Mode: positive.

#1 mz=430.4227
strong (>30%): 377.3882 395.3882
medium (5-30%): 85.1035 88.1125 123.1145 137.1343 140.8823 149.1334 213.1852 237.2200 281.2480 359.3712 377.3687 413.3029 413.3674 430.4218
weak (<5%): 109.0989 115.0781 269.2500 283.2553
C26H56NO3+; most likely C26H52O3 as [M+NH4]+. No structure assigned. Likely class: Fatty Acyls. A better scan would help confirm this. (p = 0.88). Retention 3.7 min.
Structure candidates for C26H52O3 [M+NH4]+, most likely first: 16-hydroxyhexacosanoic acid, CCCCCCCCCCC(O)CCCCCCCCCCCCCCC(=O)O 4%; 17-hydroxyhexacosanoic acid, CCCCCCCCCC(O)CCCCCCCCCCCCCCCC(=O)O 4%; 15-hydroxyhexacosanoic acid, CCCCCCCCCCCC(O)CCCCCCCCCCCCCC(=O)O 4%; 14-hydroxyhexacosanoic acid, CCCCCCCCCCCCC(O)CCCCCCCCCCCCC(=O)O 3%; 20-hydroxyhexacosanoic acid, CCCCCCC(O)CCCCCCCCCCCCCCCCCCC(=O)O 3%; not listed 82%
Peak assignments: m/z 149.1334 C11H17+; m/z 213.1852 C13H25O2+; m/z 395.3882 C26H51O2+ (H2O + NH3 lost); m/z 430.4218 C26H56NO3+ (precursor)

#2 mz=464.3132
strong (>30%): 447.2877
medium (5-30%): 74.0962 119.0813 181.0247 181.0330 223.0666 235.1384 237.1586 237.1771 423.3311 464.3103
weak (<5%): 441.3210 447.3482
Tentative composition C23H47NO6P+. The call may need more than this one scan. (p = 0.55). Retention 3.8 min.
Peak assignments: m/z 74.0962 C4H12N+; m/z 447.2877 C23H44O6P+ (NH3 lost); m/z 464.3103 C23H47NO6P+ (precursor)

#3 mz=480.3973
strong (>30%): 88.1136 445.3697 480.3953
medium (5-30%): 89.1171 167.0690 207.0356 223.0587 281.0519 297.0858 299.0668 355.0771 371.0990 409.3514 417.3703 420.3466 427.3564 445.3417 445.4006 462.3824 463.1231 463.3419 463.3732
Losses from the precursor: NH3 to 463.3732. Retention 3.8 min.

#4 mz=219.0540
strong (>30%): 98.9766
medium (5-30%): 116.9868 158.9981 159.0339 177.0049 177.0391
Reads as metal adduct ion. (p = 0.60). Retention 3.8 min.

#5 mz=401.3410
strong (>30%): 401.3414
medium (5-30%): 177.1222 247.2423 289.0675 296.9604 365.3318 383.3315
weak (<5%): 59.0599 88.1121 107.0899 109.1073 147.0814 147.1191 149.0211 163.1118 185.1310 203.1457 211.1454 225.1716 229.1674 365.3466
Composition C27H45O2+; not identified further. Retention 3.8 min.

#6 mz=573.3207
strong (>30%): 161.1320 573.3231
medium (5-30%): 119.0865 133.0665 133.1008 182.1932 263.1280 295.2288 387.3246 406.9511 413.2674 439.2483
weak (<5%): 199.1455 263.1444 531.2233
Small ions: 161.1320 C12H17+, 133.1008 C10H13+, 119.0865 C9H11+. Retention 3.9 min.

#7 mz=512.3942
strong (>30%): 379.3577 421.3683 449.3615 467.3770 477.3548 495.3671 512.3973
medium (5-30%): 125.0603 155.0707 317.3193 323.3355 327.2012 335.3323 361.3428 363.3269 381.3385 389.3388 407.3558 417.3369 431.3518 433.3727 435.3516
C29H54NO6+; most likely C29H50O6 as [M+NH4]+. No structure assigned. (p = 0.88). Retention 3.9 min.
Peak assignments: m/z 125.0603 C7H9O2+; m/z 155.0707 C8H11O3+; m/z 317.3193 C23H41+ (C6H13NO6 lost); m/z 335.3323 C23H43O+ (C6H11NO5 lost); m/z 363.3269 C24H43O2+ (C5H11NO4 lost); m/z 379.3577 C25H47O2+ (C4H7NO4 lost); m/z 381.3385 C24H45O3+ (C5H9NO3 lost); m/z 417.3369 C27H45O3+ (C2H9NO3 lost); m/z 421.3683 C27H49O3+ (C2H5NO3 lost); m/z 431.3518 C28H47O3+ (CH7NO3 lost); m/z 449.3615 C28H49O4+ (CH5NO2 lost); m/z 477.3548 C29H49O5+ (H2O + NH3 lost); m/z 495.3671 C29H51O6+ (NH3 lost); m/z 512.3973 C29H54NO6+ (precursor)

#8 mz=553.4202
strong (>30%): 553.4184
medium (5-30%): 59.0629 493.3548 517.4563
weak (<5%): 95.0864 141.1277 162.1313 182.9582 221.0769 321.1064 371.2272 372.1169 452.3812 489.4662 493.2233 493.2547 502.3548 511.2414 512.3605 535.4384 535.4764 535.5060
Composition C31H57N2O6+; not identified further. This ion alone may not settle the call. Retention 3.9 min.

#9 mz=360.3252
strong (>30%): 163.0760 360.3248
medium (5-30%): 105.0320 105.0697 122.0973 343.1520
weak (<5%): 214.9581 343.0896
Small ions: 122.0973 C8H12N+, 105.0697 C8H9+. Retention 4.0 min.

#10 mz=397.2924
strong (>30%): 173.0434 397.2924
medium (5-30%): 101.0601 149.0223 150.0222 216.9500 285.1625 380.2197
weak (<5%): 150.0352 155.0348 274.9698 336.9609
Tentative composition C21H42NaO5+. Retention 4.0 min.

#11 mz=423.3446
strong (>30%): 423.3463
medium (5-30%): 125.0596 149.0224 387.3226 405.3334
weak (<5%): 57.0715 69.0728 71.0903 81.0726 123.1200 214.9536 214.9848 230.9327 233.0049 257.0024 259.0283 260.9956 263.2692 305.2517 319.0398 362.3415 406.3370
Losses from the precursor: H2O to 405.3334. Formula candidates: C21H47N2O6+, score 0.09. Retention 4.0 min.

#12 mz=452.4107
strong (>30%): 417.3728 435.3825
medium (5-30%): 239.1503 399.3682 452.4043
C28H54NO3+; most likely C28H50O3 as [M+NH4]+. No structure assigned. (p = 0.75). Retention 4.0 min.
Structure candidates for C28H50O3 [M+NH4]+, most likely first: 15-(5-nonylfuran-2-yl)pentadecanoic acid, CCCCCCCCCc1ccc(CCCCCCCCCCCCCCC(=O)O)o1 40%; not listed 60%
Peak assignments: m/z 417.3728 C28H49O2+ (H2O + NH3 lost); m/z 435.3825 C28H51O3+ (NH3 lost)

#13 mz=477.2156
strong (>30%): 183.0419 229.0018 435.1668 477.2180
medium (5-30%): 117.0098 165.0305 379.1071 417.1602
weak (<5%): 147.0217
Tentative composition C22H39O7P2+. Retention 4.0 min.

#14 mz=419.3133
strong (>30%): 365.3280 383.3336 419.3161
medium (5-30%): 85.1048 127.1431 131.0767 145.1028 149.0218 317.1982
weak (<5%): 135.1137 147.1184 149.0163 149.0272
Tentative composition C26H43O4+. The call may need more than this one scan. Retention 4.0 min.

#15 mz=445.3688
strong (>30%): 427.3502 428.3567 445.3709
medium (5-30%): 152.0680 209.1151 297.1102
Tentative composition C29H49O3+. A better scan would help confirm this. Retention 4.1 min.

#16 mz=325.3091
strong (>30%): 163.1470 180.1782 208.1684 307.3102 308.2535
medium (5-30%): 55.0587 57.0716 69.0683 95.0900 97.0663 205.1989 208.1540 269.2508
Tentative composition C21H41O2+. This ion alone may not settle the call. Retention 4.1 min.

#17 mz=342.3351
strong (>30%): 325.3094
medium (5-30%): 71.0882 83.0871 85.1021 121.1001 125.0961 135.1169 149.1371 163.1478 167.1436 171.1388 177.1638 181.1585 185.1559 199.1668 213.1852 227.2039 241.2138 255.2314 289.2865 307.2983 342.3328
Tentative composition C21H44NO2+. (p = 0.88). Retention 4.1 min.
Peak assignments: m/z 85.1021 C6H13+; m/z 125.0961 C8H13O+; m/z 135.1169 C10H15+; m/z 163.1478 C12H19+ (C9H25NO2 lost); m/z 167.1436 C11H19O+ (C10H25NO lost); m/z 171.1388 C10H19O2+ (C11H25N lost); m/z 177.1638 C13H21+ (C8H23NO2 lost); m/z 181.1585 C12H21O+ (C9H23NO lost); m/z 213.1852 C13H25O2+ (C8H19N lost); m/z 255.2314 C16H31O2+ (C5H13N lost); m/z 307.2983 C21H39O+ (H2O + NH3 lost); m/z 325.3094 C21H41O2+ (NH3 lost)

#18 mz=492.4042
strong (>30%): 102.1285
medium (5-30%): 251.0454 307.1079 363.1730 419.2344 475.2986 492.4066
Small ions: 102.1285 C6H16N+. Formula candidates: C30H54NO4+, score 0.10. Retention 4.1 min.

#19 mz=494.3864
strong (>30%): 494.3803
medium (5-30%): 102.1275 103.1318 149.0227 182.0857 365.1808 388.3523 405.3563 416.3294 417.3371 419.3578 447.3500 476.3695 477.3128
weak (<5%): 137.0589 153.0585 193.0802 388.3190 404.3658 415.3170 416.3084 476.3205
Losses from the precursor: C2H5NO2 to 419.3578. Small ions: 102.1275 C6H16N+. Retention 4.2 min.

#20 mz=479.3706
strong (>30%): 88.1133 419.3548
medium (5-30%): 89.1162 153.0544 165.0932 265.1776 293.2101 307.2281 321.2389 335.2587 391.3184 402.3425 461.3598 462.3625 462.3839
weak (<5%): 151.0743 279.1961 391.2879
Tentative composition C29H51O5+. May be an in-source fragment. Retention 4.2 min.

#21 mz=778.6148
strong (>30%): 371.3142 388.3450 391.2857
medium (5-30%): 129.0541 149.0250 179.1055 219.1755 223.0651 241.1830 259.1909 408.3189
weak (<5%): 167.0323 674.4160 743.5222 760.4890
Tentative composition C46H84NO8+. This ion alone may not settle the call. (p = 0.73). Retention 4.3 min.
Peak assignments: m/z 129.0541 C6H9O3+; m/z 219.1755 C15H23O+; m/z 259.1909 C14H27O4+; m/z 371.3142 C22H43O4+; m/z 388.3450 C22H46NO4+; m/z 391.2857 C24H39O4+

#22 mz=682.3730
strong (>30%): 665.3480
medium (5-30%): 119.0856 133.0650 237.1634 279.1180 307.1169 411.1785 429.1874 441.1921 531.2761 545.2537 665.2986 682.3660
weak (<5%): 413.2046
Losses from the precursor: NH3 to 665.3480. Small ions: 119.0856 C9H11+. Formula candidates: C37H57NNaO7S+, score 0.09. Retention 4.3 min.

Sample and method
Source: Homo sapiens
Study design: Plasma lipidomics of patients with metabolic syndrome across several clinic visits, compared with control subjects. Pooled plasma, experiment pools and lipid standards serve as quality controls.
Sample metadata: material: plasma; time: visit 4; clinical group: metabolic syndrome
Study: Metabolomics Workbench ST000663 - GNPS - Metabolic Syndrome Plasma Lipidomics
Keywords: Metabolomics Workbench, ST000663, MS analysis
